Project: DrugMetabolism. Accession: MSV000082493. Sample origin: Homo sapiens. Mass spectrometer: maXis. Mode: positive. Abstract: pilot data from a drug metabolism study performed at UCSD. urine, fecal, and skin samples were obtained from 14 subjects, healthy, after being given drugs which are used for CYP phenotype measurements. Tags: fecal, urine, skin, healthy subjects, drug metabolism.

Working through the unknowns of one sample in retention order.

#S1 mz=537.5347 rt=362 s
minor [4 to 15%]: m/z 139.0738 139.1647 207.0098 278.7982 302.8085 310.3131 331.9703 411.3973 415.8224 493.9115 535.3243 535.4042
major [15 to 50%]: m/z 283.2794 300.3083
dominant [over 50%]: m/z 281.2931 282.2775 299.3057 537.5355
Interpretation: [M+H]+ of C34H68N2O2; a weak lead is N-[2-(hexadecanoylamino)ethyl]hexadecanamide, CCCCCCCCCCCCCCCC(=O)NCCNC(=O)CCCCCCCCCCCCCCC or something close to it. Class: Fatty Acyls. A better scan would help confirm this.
Chance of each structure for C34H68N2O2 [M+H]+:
- N-[2-(hexadecanoylamino)ethyl]hexadecanamide, CCCCCCCCCCCCCCCC(=O)NCCNC(=O)CCCCCCCCCCCCCCC 0.63
- other 0.37
Peaks:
- 537.5355 precursor
- 299.3057 C18H39N2O+
- 282.2775 C18H36NO+
- 281.2931 C18H37N2+
- 139.0738 C8H11O2+

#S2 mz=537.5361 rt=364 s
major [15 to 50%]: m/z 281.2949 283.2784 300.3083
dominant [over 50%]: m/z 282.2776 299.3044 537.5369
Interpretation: [M+H]+ of C34H68N2O2; a weak lead is N-[2-(hexadecanoylamino)ethyl]hexadecanamide, CCCCCCCCCCCCCCCC(=O)NCCNC(=O)CCCCCCCCCCCCCCC or something close to it.
Chance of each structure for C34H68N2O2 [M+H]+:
- N-[2-(hexadecanoylamino)ethyl]hexadecanamide, CCCCCCCCCCCCCCCC(=O)NCCNC(=O)CCCCCCCCCCCCCCC 0.67
- other 0.33
Peaks:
- 537.5369 precursor
- 299.3044 C18H39N2O+
- 282.2776 C18H36NO+
- 281.2949 C18H37N2+

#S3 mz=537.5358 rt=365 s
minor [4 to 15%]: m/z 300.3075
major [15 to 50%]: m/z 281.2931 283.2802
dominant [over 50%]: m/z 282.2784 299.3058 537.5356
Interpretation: [M+H]+ of C34H68N2O2; a weak lead is N-[2-(hexadecanoylamino)ethyl]hexadecanamide, CCCCCCCCCCCCCCCC(=O)NCCNC(=O)CCCCCCCCCCCCCCC or something close to it. Class: Fatty Acyls.
Chance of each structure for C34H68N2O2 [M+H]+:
- N-[2-(hexadecanoylamino)ethyl]hexadecanamide, CCCCCCCCCCCCCCCC(=O)NCCNC(=O)CCCCCCCCCCCCCCC 0.67
- other 0.33
Peaks:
- 537.5356 precursor
- 299.3058 C18H39N2O+
- 282.2784 C18H36NO+
- 281.2931 C18H37N2+

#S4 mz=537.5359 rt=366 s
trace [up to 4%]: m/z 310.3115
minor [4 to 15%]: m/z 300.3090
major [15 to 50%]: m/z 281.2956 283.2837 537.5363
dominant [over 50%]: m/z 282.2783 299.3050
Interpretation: [M+H]+ of C34H68N2O2; a weak lead is N-[2-(hexadecanoylamino)ethyl]hexadecanamide, CCCCCCCCCCCCCCCC(=O)NCCNC(=O)CCCCCCCCCCCCCCC or something close to it.
Chance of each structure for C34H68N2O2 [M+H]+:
- N-[2-(hexadecanoylamino)ethyl]hexadecanamide, CCCCCCCCCCCCCCCC(=O)NCCNC(=O)CCCCCCCCCCCCCCC 0.68
- other 0.32
Peaks:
- 537.5363 precursor
- 299.3050 C18H39N2O+
- 282.2783 C18H36NO+
- 281.2956 C18H37N2+

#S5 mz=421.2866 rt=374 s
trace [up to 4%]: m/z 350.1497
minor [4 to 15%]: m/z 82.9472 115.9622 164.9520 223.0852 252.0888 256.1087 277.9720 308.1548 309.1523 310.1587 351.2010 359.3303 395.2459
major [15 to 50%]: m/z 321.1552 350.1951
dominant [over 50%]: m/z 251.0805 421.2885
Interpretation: Candidate ion formulas, none certain: C27H37N2O2+ 0.28. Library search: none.

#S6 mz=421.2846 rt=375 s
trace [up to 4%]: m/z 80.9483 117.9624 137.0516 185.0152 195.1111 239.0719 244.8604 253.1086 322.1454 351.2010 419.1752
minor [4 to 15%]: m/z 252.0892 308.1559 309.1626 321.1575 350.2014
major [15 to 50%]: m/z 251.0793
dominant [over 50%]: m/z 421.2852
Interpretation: Best ion formula, uncertain: C27H37N2O2+. A better scan would help confirm this.
Chance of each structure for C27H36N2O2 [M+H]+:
- CCCCC(CC)CNc1ccc(NCCC(C)C)c2c1C(=O)c1ccccc1C2=O 0.16
- 1-(2-ethylhexylamino)-4-(pentylamino)anthracene-9,10-dione, CCCCCNc1ccc(NCC(CC)CCCC)c2c1C(=O)c1ccccc1C2=O 0.09
- other 0.75
Peaks:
- 421.2852 precursor
- 321.1575 C20H21N2O2+ (C7H16 lost)
- 251.0793 C15H11N2O2+ (C12H26 lost)
- 195.1111 C10H15N2O2+

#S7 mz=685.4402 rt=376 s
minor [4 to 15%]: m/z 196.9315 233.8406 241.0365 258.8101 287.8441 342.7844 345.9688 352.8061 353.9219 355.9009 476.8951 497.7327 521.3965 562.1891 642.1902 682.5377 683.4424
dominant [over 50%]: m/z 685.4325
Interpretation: Best ion formula, uncertain: C42H63NaO4P+. This ion alone may not settle the call.

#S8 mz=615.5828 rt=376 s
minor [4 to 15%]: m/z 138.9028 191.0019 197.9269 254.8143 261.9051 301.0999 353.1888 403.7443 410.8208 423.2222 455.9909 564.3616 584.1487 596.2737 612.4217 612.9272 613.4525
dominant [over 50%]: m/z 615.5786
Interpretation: Best ion formula, uncertain: C38H76N2NaO2+. This ion alone may not settle the call.

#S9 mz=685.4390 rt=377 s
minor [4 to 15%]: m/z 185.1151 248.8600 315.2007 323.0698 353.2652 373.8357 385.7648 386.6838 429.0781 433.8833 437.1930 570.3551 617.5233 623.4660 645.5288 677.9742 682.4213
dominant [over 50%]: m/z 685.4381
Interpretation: Best ion formula, uncertain: C42H63NaO4P+. This ion alone may not settle the call.

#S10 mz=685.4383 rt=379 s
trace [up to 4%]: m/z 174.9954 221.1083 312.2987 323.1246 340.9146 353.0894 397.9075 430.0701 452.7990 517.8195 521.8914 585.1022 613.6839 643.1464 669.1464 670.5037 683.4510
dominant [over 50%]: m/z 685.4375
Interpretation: Composition C42H63NaO4P+; not identified further. This ion alone may not settle the call.

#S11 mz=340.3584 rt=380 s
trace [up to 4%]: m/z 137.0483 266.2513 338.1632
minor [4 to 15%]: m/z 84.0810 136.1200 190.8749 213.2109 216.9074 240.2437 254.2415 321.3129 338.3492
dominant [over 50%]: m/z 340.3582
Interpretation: Best ion formula, uncertain: C22H46NO+. A better scan would help confirm this.

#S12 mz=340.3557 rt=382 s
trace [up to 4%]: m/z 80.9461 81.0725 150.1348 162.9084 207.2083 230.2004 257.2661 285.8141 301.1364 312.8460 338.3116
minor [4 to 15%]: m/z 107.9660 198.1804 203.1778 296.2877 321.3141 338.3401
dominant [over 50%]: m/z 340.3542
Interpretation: Best ion formula, uncertain: C22H46NO+. A better scan would help confirm this.

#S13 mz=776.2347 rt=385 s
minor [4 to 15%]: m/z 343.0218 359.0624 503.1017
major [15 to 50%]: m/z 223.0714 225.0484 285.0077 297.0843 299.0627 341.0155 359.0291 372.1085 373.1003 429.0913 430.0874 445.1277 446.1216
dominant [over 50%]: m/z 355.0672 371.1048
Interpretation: Reads as siloxane background ion. A better scan would help confirm this.

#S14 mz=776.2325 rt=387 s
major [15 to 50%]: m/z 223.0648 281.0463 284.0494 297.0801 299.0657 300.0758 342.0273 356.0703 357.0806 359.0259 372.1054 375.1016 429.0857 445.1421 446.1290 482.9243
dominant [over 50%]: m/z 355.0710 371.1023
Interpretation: Reads as siloxane background ion. A better scan would help confirm this.

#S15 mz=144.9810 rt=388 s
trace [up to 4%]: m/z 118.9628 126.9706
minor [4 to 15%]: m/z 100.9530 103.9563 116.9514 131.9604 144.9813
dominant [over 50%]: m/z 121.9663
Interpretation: Reads as inorganic or metal-containing ion. A better scan would help confirm this.

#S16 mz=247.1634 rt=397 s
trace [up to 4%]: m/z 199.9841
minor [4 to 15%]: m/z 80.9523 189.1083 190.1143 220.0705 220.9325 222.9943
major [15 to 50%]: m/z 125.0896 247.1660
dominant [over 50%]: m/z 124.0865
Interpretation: Best ion formula, uncertain: C12H19N6+. A better scan would help confirm this.
Peaks:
- 247.1660 precursor
- 124.0865 C6H10N3+ (C6H9N3 lost)

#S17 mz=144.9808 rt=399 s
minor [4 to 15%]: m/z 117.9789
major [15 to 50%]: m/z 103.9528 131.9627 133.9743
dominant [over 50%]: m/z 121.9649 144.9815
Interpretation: Reads as inorganic or metal-containing ion.

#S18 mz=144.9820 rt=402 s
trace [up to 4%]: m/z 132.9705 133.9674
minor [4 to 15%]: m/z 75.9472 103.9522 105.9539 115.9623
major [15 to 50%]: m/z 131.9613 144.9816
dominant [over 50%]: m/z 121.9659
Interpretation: Reads as inorganic or metal-containing ion.

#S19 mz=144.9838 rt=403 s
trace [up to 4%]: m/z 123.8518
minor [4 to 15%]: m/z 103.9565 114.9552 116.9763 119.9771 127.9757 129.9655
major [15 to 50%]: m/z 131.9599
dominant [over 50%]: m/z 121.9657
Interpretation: Best ion formula, uncertain: C5H2N2NaS+. A better scan would help confirm this. Much of the strong signal is not assigned to this ion.

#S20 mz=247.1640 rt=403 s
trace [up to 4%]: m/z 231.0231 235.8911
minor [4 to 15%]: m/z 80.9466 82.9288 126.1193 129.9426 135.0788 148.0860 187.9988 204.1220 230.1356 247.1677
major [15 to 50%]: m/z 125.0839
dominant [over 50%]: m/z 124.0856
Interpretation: Best ion formula, uncertain: C12H19N6+. A better scan would help confirm this.
Peaks:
- 247.1677 precursor
- 204.1220 C10H14N5+ (C2H5N lost)
- 148.0860 C8H10N3+ (C4H9N3 lost)
- 124.0856 C6H10N3+ (C6H9N3 lost)

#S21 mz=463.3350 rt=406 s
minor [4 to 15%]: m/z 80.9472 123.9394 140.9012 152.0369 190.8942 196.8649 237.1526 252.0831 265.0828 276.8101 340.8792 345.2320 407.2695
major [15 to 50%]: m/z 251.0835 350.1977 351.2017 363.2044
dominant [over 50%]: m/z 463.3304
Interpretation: Best ion formula, uncertain: C30H43N2O2+. A better scan would help confirm this.

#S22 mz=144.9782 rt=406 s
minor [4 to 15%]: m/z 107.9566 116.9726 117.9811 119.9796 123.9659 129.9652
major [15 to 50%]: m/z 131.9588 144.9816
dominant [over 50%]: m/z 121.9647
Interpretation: Reads as inorganic or metal-containing ion.

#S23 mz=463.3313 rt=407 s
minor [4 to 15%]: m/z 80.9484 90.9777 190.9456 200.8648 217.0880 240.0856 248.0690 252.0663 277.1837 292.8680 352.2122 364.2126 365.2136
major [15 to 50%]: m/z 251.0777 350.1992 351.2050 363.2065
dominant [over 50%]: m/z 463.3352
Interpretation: Best ion formula, uncertain: C30H43N2O2+.
Chance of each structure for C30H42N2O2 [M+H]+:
- 1,4-bis(octylamino)anthracene-9,10-dione, CCCCCCCCNc1ccc(NCCCCCCCC)c2c1C(=O)c1ccccc1C2=O 0.14
- 1-(2-ethylhexylamino)-4-(octylamino)anthracene-9,10-dione, CCCCCCCCNc1ccc(NCC(CC)CCCC)c2c1C(=O)c1ccccc1C2=O 0.09
- 1,4-bis(2-ethylhexylamino)anthracene-9,10-dione, CCCCC(CC)CNc1ccc(NCC(CC)CCCC)c2c1C(=O)c1ccccc1C2=O 0.06
- other 0.71
Peaks:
- 463.3352 precursor
- 363.2065 C23H27N2O2+ (C7H16 lost)
- 351.2050 C22H27N2O2+ (C8H16 lost)
- 251.0777 C15H11N2O2+
- 248.0690 C16H10NO2+

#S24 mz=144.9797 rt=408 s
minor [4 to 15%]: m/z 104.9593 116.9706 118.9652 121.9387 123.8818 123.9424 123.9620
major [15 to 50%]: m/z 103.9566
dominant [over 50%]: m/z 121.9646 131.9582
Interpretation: Reads as inorganic or metal-containing ion.

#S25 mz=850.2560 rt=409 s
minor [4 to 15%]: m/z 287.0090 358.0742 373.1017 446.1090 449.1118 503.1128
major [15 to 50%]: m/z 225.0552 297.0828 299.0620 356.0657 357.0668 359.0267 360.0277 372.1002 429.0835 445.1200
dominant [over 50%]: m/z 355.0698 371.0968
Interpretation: Reads as siloxane background ion. A better scan would help confirm this.
